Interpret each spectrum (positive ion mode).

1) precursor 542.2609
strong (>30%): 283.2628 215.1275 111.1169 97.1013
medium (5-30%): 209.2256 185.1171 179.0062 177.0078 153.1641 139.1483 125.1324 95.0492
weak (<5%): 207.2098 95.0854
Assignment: Low-mass fragments fit 153.1641 C11H21+, 139.1483 C10H19+, 125.1324 C9H17+, 111.1169 C8H15+, 97.1013 C7H13+, 95.0492 C6H7O+. Ranked ion formulas (unconfirmed): C26H40NO11+, score 0.78. The first would be C26H36O11 as [M+NH4]+. Eluted at 20.2 min.

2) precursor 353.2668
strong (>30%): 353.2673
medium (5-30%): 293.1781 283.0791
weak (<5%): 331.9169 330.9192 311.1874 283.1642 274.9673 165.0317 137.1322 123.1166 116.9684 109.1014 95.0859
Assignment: Low-mass fragments fit 137.1322 C10H17+, 123.1166 C9H15+, 109.1014 C8H13+, 95.0859 C7H11+. Eluted at 20.2 min.

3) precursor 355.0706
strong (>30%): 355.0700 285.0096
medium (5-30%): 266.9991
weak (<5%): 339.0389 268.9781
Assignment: Likely siloxane background ion. Eluted at 20.3 min.

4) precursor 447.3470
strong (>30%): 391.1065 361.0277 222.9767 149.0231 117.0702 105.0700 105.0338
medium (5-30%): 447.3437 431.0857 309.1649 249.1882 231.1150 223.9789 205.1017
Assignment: Tentatively Didecyl phthalate, CCCCCCCCCCOC(=O)c1ccccc1C(=O)OCCCCCCCCCC or a related isomer (C28H46O4, [M+H]+). Eluted at 20.4 min.

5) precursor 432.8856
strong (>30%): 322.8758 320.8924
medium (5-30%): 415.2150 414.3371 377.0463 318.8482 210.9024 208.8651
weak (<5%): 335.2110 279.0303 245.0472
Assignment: Likely inorganic or metal-containing ion. This scan alone may not settle the call. Eluted at 20.5 min.

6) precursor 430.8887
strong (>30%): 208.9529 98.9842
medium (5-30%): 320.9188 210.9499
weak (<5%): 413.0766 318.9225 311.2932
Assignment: Likely inorganic or metal-containing ion. Eluted at 20.6 min.

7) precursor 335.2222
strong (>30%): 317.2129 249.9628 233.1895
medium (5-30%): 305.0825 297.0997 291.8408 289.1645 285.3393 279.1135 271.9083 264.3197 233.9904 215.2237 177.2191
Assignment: The ion is C20H31O4+. Eluted at 20.6 min.

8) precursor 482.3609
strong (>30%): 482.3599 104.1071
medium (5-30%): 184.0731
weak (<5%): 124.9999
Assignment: Probably LPC O-16:0, C24H52NO6P, as [M+H]+. Eluted at 20.7 min.

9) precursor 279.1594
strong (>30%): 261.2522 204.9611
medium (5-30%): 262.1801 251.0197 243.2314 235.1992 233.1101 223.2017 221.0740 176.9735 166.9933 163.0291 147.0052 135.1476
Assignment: Ion formula probably C16H23O4+. Some main peaks are unassigned, so the spectrum may be mixed. Eluted at 20.9 min.

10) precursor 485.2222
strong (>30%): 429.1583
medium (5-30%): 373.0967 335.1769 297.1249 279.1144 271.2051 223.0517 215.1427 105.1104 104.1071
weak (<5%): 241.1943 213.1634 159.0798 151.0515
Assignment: Mass differences fit C4H8 to 429.1583. Low-mass fragments fit 104.1071 C5H14NO+. Often a marker: 104.1071 (choline); isomers are possible. Eluted at 20.9 min.

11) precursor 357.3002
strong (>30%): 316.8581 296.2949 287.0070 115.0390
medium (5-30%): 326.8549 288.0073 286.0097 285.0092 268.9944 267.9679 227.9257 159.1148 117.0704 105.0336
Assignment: The ion is C21H41O4+. This scan alone may not settle the call. Eluted at 21.7 min.

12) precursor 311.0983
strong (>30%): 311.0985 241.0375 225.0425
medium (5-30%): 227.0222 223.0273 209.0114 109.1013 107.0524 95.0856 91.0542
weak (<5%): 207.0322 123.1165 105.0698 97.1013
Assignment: Likely siloxane background ion. Eluted at 21.7 min.

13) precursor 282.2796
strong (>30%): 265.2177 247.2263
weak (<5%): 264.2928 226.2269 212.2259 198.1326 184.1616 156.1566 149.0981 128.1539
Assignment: Ion formula probably C18H36NO+. This scan alone may not settle the call. Some main peaks are unassigned, so the spectrum may be mixed. Eluted at 22.0 min.

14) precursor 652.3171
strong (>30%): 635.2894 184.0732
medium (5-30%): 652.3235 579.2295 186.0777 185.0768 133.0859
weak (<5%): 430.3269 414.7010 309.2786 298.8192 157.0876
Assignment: Mass differences fit NH3 to 635.2894. Low-mass fragments fit 133.0859 C6H13O3+. Eluted at 22.3 min.

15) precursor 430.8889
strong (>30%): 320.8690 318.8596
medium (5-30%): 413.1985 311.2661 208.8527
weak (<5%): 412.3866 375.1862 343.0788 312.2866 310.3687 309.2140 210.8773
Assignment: Likely inorganic or metal-containing ion. This scan alone may not settle the call. Eluted at 22.3 min.

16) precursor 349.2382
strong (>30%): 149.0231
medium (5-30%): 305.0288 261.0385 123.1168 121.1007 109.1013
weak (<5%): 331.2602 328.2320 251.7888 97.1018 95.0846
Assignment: Low-mass fragments fit 123.1168 C9H15+, 121.1007 C9H13+, 109.1013 C8H13+. Ranked ion formulas (unconfirmed): C21H33O4+, score 0.74. The first would be C21H32O4 as [M+H]+. Eluted at 22.4 min.

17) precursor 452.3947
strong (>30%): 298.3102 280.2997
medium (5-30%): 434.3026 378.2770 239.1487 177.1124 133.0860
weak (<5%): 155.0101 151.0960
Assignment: Ion formula probably C24H54NO6+. Eluted at 22.4 min.

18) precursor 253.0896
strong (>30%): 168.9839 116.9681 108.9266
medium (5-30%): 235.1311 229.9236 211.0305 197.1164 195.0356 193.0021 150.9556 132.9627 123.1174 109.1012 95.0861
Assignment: Low-mass fragments fit 123.1174 C9H15+, 109.1012 C8H13+, 95.0861 C7H11+. Eluted at 22.6 min.

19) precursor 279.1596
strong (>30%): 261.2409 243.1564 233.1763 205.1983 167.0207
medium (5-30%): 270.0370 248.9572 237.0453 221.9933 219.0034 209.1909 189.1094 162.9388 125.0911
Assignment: The ion is C16H23O4+. This scan alone may not settle the call. Some main peaks are unassigned, so the spectrum may be mixed. Eluted at 22.6 min.

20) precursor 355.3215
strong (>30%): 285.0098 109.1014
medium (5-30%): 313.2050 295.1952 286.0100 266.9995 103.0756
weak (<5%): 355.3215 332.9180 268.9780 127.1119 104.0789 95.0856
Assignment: Low-mass fragments fit 109.1014 C8H13+, 103.0756 C5H11O2+. Eluted at 22.7 min.

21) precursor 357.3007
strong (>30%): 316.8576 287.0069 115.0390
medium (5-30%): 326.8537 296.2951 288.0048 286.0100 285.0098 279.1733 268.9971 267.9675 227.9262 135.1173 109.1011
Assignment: Ion formula probably C21H41O4+. This scan alone may not settle the call. Eluted at 22.8 min.

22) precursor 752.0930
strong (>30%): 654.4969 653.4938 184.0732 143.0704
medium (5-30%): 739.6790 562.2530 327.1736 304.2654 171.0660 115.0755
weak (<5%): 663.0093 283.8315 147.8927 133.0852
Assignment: Low-mass fragments fit 143.0704 C7H11O3+, 115.0755 C6H11O2+. Eluted at 22.8 min.

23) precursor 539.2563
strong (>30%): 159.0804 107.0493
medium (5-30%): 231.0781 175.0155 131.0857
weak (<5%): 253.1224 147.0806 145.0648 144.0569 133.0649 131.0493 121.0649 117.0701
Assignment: Low-mass fragments fit 131.0857 C10H11+, 107.0493 C7H7O+. Ranked ion formulas (unconfirmed): C31H40O6P+, score 0.45. Eluted at 22.8 min.

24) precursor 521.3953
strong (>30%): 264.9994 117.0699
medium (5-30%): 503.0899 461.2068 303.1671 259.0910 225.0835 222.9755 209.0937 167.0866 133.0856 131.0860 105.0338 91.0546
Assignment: Low-mass fragments fit 131.0860 C10H11+, 117.0699 C9H9+, 91.0546 C7H7+. Often a marker: 91.0546 (benzyl or tropylium); isomers are possible. Eluted at 22.9 min.

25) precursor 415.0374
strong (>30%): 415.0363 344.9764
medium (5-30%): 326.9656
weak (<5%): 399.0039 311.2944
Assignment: Likely inorganic or metal-containing ion. Eluted at 23.2 min.

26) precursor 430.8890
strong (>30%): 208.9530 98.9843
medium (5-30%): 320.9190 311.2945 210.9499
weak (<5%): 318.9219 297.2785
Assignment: Likely inorganic or metal-containing ion. Eluted at 23.4 min.

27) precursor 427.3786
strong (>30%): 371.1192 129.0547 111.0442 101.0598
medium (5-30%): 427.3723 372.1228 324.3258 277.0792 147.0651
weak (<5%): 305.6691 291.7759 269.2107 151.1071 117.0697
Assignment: Likely formula C26H50O4 ([M+H]+, ion C26H51O4+). Likely class: Fatty Acyls. Eluted at 23.4 min.
Ranked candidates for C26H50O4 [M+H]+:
  bis(8-methylnonyl) hexanedioate, CC(C)CCCCCCCOC(=O)CCCCC(=O)OCCCCCCCC(C)C: 21%
  didecyl hexanedioate, CCCCCCCCCCOC(=O)CCCCC(=O)OCCCCCCCCCC: 8%
  bis(5-methyl-2-propan-2-ylhexyl) hexanedioate, CC(C)CCC(COC(=O)CCCCC(=O)OCC(CCC(C)C)C(C)C)C(C)C: 3%
  none of these: 68%

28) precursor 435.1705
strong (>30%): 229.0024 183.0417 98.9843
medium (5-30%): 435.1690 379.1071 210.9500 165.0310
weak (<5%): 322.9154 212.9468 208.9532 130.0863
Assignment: Mass differences fit C4H8 to 379.1071. Likely formula C19H32O7P2 ([M+H]+, ion C19H33O7P2+). Eluted at 23.6 min.
Ranked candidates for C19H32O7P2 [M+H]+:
  CC(C)(C)c1ccc(OP2OCC(CO)(COP(O)O)CO2)c(C(C)(C)C)c1 (in silico): 18%
  none of these: 82%

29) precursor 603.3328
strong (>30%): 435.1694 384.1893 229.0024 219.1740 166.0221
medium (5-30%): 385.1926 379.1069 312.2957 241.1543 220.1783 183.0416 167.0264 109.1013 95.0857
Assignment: Low-mass fragments fit 109.1013 C8H13+, 95.0857 C7H11+. Eluted at 23.7 min.

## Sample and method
Organism or sample type: Homo sapiens
Instrument: LTQ Orbitrap Velos
Study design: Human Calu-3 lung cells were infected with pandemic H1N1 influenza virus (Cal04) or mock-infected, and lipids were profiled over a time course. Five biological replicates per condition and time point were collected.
Material: cultured lung cells, lipid extract
Time: 0 h
Extract: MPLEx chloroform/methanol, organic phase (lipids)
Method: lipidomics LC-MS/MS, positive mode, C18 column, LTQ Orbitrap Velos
Treatment: mock infection
Strain: Calu-3
Dataset: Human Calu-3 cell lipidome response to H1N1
